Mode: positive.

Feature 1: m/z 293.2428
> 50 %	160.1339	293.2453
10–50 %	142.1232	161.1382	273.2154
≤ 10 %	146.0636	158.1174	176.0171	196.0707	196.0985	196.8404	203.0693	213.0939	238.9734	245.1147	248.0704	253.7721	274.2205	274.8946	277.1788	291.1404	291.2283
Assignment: Tentatively Edetol, CC(O)CN(CCN(CC(C)O)CC(C)O)CC(C)O (C14H32N2O4, [M+H]+). It comes off at 102 s.
Chance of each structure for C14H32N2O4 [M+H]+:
  Edetol, CC(O)CN(CCN(CC(C)O)CC(C)O)CC(C)O: 58%
  OCCCN(CCCO)CCN(CCCO)CCCO: 9%
  none of these: 33%
Peak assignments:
  293.2453 = C14H33N2O4+ (precursor)
  160.1339 = C8H18NO2+
  158.1174 = C8H16NO2+
  142.1232 = C8H16NO+

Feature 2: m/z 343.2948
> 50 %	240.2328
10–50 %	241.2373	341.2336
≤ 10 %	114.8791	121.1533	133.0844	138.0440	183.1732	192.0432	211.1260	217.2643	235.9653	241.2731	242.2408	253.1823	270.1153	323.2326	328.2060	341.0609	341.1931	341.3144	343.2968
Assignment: Best ion formula, uncertain: C19H39N2O3+. It comes off at 189 s.
Peak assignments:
  343.2968 = C19H39N2O3+ (precursor)
  240.2328 = C15H30NO+

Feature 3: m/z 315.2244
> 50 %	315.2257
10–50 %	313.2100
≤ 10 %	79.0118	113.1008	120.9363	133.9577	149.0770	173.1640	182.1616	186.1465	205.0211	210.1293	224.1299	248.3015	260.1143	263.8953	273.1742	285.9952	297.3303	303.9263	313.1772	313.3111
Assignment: Best ion formula, uncertain: C14H32N2NaO4+. Another ion of the same compound would help confirm this. It comes off at 449 s.

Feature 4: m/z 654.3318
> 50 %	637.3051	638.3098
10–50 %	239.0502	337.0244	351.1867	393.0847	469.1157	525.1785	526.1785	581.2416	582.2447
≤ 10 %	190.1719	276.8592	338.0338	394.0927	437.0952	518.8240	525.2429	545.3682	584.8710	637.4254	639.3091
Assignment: Best ion formula, uncertain: C33H54NO8P2+. This spectrum alone may not be enough to confirm it. It comes off at 515 s.
Chance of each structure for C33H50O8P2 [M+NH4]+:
  CC(C)(C)c1ccc(OP2(=O)OCC3(CO2)COP(=O)(Oc2ccc(C(C)(C)C)cc2C(C)(C)C)OC3)c(C(C)(C)C)c1: 34%
  none of these: 66%
Peak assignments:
  637.3051 = C33H51O8P2+
  581.2416 = C29H43O8P2+
  525.1785 = C25H35O8P2+
  469.1157 = C21H27O8P2+
  393.0847 = C15H23O8P2+
  338.0338 = C14H14NO5P2+

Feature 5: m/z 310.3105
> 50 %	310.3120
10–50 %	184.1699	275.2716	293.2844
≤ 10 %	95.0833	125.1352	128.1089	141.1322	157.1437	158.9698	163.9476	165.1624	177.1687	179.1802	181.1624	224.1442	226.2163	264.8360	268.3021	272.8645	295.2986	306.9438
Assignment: Best ion formula, uncertain: C20H40NO+. It comes off at 545 s.

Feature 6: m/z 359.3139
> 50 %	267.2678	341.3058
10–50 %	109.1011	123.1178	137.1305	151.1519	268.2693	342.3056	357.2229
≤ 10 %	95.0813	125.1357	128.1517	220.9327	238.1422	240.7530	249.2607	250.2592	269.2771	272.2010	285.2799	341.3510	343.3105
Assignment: Tentatively the lipid MG 18:0 (C21H42O4, [M+H]+). It comes off at 547 s.
Peak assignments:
  341.3058 = C21H41O3+
  285.2799 = C18H37O2+
  267.2678 = C18H35O+
  123.1178 = C9H15+
  109.1011 = C8H13+

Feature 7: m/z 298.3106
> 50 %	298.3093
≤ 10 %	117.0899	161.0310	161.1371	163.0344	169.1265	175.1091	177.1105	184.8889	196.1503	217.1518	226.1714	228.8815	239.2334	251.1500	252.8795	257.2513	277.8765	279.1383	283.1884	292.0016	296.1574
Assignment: Best ion formula, uncertain: C19H40NO+. It comes off at 549 s.

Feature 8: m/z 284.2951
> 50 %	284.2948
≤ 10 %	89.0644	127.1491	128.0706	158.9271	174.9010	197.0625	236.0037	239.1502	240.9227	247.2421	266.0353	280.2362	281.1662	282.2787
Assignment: Best ion formula, uncertain: C18H38NO+. This scan alone may not settle the call. It comes off at 560 s.

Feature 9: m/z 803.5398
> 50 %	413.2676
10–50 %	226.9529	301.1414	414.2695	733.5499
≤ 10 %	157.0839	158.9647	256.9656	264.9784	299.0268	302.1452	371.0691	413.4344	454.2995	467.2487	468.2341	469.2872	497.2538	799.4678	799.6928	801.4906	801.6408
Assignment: Best ion formula, uncertain: C48H76NaO8+. It comes off at 611 s.
Peak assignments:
  497.2538 = C29H37O7+
  413.4344 = C27H57O2+
  301.1414 = C16H22NaO4+
  157.0839 = C6H14NaO3+

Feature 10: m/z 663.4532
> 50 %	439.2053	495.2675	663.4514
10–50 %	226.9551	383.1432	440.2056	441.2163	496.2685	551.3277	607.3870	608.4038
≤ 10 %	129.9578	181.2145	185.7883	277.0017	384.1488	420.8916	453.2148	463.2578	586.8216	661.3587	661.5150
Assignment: Composition C42H64O4P+; not identified further. It comes off at 693 s.

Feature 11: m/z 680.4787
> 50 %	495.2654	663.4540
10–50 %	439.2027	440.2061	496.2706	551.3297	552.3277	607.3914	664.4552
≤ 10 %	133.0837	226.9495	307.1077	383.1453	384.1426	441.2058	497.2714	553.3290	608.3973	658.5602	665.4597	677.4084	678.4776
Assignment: [M+NH4]+ of C42H63O4P; probably Tris(2,4-di-tert-butylphenyl)phosphate, CC(C)(C)c1ccc(OP(=O)(Oc2ccc(C(C)(C)C)cc2C(C)(C)C)Oc2ccc(C(C)(C)C)cc2C(C)(C)C)c(C(C)(C)C)c1 or a near isomer. Class: Organic phosphoric acids and derivatives. It comes off at 695 s.
Chance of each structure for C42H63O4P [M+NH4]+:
  Tris(2,4-di-tert-butylphenyl)phosphate, CC(C)(C)c1ccc(OP(=O)(Oc2ccc(C(C)(C)C)cc2C(C)(C)C)Oc2ccc(C(C)(C)C)cc2C(C)(C)C)c(C(C)(C)C)c1: 39%
  none of these: 61%
Peak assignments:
  663.4540 = C42H64O4P+
  607.3914 = C38H56O4P+
  551.3297 = C34H48O4P+
  495.2654 = C30H40O4P+
  439.2027 = C26H32O4P+

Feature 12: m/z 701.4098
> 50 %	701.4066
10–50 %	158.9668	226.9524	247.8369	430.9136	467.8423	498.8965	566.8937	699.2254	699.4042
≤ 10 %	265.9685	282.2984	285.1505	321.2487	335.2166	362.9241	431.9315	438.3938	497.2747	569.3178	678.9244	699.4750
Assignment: Composition C42H63KO4P+; not identified further. Another ion of the same compound would help confirm this. Some main peaks are unassigned, so the spectrum may be mixed. It comes off at 696 s.

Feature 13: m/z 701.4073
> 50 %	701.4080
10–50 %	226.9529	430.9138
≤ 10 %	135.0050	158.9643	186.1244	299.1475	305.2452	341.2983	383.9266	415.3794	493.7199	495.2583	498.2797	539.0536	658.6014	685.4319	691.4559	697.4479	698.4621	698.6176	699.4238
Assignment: Best ion formula, uncertain: C42H63KO4P+. Another ion of the same compound would help confirm this. It comes off at 728 s.

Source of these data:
Acquired on: maXis
Run details: run type: blank
Title: Pseudomonas Isolates HumanLung CF
Accession: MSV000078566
